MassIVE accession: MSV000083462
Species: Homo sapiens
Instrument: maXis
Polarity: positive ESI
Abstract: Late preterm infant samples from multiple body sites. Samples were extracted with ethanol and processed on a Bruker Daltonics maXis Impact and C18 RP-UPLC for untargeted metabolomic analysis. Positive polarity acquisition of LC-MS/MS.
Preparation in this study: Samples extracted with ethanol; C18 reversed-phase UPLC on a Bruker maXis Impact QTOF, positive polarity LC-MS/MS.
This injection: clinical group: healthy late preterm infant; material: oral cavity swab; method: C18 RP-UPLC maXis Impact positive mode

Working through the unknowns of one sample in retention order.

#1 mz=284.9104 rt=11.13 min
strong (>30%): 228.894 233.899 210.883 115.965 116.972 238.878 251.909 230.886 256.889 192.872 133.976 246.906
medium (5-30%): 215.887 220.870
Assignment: Reads as inorganic or metal-containing ion.

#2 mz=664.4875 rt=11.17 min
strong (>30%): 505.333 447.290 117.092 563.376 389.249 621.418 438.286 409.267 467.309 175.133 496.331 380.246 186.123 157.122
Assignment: Ion formula probably C35H71NO8P+. Another ion of the same compound would help confirm this.
Assigned peaks: 117.092: C6H13O2+ | 157.122: C9H17O2+ | 175.133: C9H19O3+ | 389.249: C20H38O5P+ | 447.290: C23H44O6P+ | 505.333: C26H50O7P+ | 563.376: C29H56O8P+

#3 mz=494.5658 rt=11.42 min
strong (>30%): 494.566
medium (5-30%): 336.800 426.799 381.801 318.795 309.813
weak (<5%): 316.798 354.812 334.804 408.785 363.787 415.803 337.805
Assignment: Reads as inorganic or metal-containing ion.

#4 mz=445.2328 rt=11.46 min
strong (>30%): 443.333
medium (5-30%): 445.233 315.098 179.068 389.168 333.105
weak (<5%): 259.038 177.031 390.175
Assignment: Ion formula probably C20H39NaO7P+. Some main peaks are unassigned, so the spectrum may be mixed.

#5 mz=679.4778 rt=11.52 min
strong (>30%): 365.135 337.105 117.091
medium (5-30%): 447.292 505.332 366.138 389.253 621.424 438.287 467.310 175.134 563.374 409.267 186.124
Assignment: Unassigned.

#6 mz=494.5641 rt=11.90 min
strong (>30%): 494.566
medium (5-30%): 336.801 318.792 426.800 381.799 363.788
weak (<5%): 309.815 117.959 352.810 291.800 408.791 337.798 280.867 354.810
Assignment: Reads as inorganic or metal-containing ion.

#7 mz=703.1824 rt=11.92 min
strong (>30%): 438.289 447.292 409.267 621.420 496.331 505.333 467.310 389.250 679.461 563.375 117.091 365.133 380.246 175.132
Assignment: Unknown.

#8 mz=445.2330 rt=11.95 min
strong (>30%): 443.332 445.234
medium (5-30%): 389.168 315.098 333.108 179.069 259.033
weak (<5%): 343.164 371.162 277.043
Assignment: Ion formula probably C20H39NaO7P+. Some main peaks are unassigned, so the spectrum may be mixed.

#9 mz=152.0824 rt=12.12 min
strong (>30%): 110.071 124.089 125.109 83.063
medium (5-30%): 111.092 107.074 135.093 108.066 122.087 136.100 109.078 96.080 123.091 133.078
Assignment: The ion is C7H10N3O+.

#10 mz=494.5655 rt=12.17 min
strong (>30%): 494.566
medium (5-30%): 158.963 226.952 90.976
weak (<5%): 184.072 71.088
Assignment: Reads as inorganic or metal-containing ion. This scan alone may not settle the call.

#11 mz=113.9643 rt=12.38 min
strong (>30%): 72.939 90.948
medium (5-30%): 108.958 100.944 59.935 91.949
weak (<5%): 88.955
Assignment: Reads as inorganic or metal-containing ion.

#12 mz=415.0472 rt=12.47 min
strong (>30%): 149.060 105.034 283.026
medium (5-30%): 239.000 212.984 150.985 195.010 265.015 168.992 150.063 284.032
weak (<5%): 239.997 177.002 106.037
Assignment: Unassigned.
